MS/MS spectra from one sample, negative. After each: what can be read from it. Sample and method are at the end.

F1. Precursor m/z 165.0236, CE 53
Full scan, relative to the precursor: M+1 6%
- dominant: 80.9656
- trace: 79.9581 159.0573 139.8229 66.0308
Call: Reads as inorganic or metal-containing ion. Observed at 173 s.

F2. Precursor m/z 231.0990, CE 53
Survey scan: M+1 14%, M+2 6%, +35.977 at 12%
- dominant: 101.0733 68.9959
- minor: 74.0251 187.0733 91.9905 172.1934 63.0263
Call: C9H15N2O5-; most likely C9H16N2O5 as [M-H]-. No structure assigned. Observed at 176 s.

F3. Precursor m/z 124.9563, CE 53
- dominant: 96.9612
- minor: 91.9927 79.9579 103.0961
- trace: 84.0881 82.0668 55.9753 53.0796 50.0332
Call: Precursor loses CO to 96.9612. Observed at 192 s.

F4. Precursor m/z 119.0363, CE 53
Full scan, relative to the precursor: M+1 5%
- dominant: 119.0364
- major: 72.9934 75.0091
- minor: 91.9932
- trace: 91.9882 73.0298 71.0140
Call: Precursor loses CH2O2 to 73.0298, C2H6O to 72.9934. Low-mass fragments fit 75.0091 C2H3O3-, 73.0298 C3H5O2-, 72.9934 C2HO3-, 71.0140 C3H3O2-. Observed at 198 s.

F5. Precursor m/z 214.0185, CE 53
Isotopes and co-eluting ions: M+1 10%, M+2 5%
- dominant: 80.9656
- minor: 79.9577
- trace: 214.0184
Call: C8H8NO4S-; most likely C8H9NO4S as [M-H]-. No structure assigned. Observed at 202 s.
Peaks:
80.9656 HO3S-
214.0184 precursor

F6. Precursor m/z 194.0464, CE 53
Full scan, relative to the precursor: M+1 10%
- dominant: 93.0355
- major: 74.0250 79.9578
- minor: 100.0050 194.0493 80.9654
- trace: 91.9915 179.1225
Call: Composition C9H8NO4-; not identified further. This scan alone may not settle the call. Observed at 202 s.
Peaks:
74.0250 C2H4NO2-
93.0355 C6H5O-
100.0050 C3H2NO3- (loss of C6H6O)

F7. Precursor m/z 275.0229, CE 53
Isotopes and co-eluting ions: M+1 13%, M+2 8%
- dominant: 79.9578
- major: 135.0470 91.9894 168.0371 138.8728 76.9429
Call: Composition C10H11O7S-; not identified further. This scan alone may not settle the call. Much of the strong signal is not assigned to this ion. Observed at 204 s.

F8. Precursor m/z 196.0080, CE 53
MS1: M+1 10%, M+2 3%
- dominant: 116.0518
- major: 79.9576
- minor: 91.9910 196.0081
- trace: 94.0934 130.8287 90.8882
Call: Tentative composition C8H6NO3S-. Another ion of the same compound would help confirm this. Observed at 205 s.

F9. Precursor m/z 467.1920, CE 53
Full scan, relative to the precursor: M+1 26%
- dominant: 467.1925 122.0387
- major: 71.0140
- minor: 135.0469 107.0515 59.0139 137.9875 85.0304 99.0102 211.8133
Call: Low-mass fragments fit 71.0140 C3H3O2-, 59.0139 C2H3O2-. Observed at 208 s.

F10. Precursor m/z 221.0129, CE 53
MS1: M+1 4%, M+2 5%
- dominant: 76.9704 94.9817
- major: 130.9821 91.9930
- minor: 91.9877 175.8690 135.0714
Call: Reads as inorganic or metal-containing ion. Observed at 218 s.

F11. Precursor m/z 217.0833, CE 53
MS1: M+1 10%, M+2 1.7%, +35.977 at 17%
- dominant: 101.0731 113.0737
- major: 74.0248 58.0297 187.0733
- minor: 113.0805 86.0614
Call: Precursor loses CH2O to 187.0733. Low-mass fragments fit 86.0614 C4H8NO-, 74.0248 C2H4NO2-, 58.0297 C2H4NO-. Observed at 257 s.

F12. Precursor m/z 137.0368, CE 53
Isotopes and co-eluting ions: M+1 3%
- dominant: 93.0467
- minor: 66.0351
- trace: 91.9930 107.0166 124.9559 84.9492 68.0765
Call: Precursor loses CO2 to 93.0467. Low-mass fragments fit 66.0351 C4H4N-. Observed at 260 s.

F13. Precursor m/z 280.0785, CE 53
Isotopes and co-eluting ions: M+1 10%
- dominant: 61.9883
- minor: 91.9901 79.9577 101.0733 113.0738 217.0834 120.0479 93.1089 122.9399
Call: Ranked ion formulas (unconfirmed): C8H14N3O8- 0.59. Observed at 260 s.

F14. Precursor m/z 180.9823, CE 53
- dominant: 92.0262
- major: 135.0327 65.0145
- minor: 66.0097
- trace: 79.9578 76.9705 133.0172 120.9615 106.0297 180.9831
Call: Reads as inorganic or metal-containing ion. This scan alone may not settle the call. The spectrum may be mixed. Observed at 273 s.

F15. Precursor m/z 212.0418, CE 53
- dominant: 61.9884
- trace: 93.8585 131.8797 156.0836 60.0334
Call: Ranked ion formulas (unconfirmed): C6H14NO3S2- 0.40. Observed at 276 s.

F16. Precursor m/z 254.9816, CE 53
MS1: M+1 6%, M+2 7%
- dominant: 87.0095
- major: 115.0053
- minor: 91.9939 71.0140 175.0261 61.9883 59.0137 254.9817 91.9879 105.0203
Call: Precursor loses SO3 to 175.0261. Low-mass fragments fit 71.0140 C3H3O2-, 59.0137 C2H3O2-. Observed at 283 s.

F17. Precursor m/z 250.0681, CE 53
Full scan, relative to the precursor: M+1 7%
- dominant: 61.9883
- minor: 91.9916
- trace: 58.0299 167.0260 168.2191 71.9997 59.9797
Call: Ranked ion formulas (unconfirmed): C7H12N3O7- 0.61. Low-mass fragments fit 58.0299 C2H4NO-. Observed at 283 s.

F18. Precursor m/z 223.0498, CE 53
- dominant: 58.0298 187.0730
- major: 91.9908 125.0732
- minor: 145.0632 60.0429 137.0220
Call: Precursor loses HCl to 187.0730, H3PO4 to 125.0732. Low-mass fragments fit 58.0298 C2H4NO-. Observed at 290 s.

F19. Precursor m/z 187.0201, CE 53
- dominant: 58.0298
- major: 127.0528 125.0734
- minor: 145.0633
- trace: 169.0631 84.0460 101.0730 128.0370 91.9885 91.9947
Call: Low-mass fragments fit 84.0460 C4H6NO-, 58.0298 C2H4NO-. The spectrum may be mixed. Observed at 292 s.

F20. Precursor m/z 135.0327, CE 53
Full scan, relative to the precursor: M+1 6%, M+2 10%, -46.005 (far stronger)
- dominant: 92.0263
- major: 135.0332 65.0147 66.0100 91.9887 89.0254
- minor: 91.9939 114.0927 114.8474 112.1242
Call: Precursor loses HNCO to 92.0263. Observed at 313 s.

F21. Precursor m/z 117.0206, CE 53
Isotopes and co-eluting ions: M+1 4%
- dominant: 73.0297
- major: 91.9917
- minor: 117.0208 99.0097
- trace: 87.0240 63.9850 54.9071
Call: Precursor loses H2O to 99.0097, CO2 to 73.0297. Low-mass fragments fit 73.0297 C3H5O2-. Observed at 315 s.

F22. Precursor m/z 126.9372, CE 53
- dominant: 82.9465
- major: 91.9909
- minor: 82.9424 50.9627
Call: Reads as inorganic or metal-containing ion. Observed at 319 s.

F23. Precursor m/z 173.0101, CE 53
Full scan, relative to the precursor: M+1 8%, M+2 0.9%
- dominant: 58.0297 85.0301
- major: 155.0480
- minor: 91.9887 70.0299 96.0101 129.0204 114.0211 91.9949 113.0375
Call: C6H5O6-; most likely C6H6O6 as [M-H]-. No structure assigned. Much of the strong signal is not assigned to this ion. Observed at 322 s.

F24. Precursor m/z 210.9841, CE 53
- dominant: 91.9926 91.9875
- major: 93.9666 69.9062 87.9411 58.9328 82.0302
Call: Reads as inorganic or metal-containing ion. Observed at 361 s.

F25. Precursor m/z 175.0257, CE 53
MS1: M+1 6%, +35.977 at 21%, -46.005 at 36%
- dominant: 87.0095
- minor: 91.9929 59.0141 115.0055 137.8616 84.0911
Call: Possibly a dimer of the ion at 87.0095. Precursor loses C2H4O2 to 115.0055. Low-mass fragments fit 59.0141 C2H3O2-. Observed at 364 s.

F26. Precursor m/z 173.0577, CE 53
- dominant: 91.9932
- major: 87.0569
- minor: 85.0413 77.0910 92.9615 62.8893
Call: Precursor loses C3H2O3 to 87.0569. Low-mass fragments fit 87.0569 C3H7N2O-. The spectrum may be mixed. Observed at 367 s.

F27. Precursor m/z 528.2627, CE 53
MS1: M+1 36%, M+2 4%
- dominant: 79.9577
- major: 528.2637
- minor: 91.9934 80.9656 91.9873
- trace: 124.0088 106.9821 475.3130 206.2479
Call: Ranked ion formulas (unconfirmed): C26H42NO8S- 0.10. Observed at 367 s.

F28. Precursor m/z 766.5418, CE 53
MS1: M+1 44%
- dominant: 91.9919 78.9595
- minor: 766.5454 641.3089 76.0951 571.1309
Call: Tentative composition C43H77NO8P-. This scan alone may not settle the call. Observed at 377 s.

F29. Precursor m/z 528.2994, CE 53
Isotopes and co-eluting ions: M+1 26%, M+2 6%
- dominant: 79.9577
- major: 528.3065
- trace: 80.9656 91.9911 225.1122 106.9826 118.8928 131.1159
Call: Ranked ion formulas (unconfirmed): C27H46NO7S- 0.17. Observed at 387 s.

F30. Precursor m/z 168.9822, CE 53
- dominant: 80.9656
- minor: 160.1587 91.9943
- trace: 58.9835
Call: Reads as inorganic or metal-containing ion. Observed at 387 s.

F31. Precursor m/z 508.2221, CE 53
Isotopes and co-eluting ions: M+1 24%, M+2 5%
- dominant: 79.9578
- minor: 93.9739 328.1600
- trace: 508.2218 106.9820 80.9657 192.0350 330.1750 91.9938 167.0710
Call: Ranked ion formulas (unconfirmed): C22H38NO10S- 0.44. Precursor loses C6H12O6 to 328.1600. Observed at 390 s.

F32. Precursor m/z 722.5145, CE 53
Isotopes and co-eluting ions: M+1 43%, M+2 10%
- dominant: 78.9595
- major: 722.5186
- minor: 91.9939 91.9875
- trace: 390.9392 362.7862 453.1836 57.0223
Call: Ranked ion formulas (unconfirmed): C41H73NO7P- 0.09. Observed at 393 s.

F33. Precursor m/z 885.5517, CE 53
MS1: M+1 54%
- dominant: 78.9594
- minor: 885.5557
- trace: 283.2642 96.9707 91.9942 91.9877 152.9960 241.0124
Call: Likely the lipid PI 38:4 (C47H83O13P, [M-H]-). Observed at 393 s.
Peaks:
78.9594 O3P-
96.9707 H2O4P-
283.2642 C18H35O2-
885.5557 precursor

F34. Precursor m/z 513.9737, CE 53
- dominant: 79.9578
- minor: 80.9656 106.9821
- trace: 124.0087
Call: Reads as inorganic or metal-containing ion. The spectrum may be mixed. Observed at 414 s.

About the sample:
Source: Mus musculus
MS platform: Thermo Q Exactive Orbitrap
Preparation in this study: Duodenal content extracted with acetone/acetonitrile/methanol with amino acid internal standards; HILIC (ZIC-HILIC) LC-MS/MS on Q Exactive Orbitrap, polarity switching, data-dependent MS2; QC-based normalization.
Sample metadata: treatment: intracerebroventricular leptin; dose: 3 µg per mouse; time: 4 h after injection; material: duodenum intestinal content; treatment group: Leptin
Title: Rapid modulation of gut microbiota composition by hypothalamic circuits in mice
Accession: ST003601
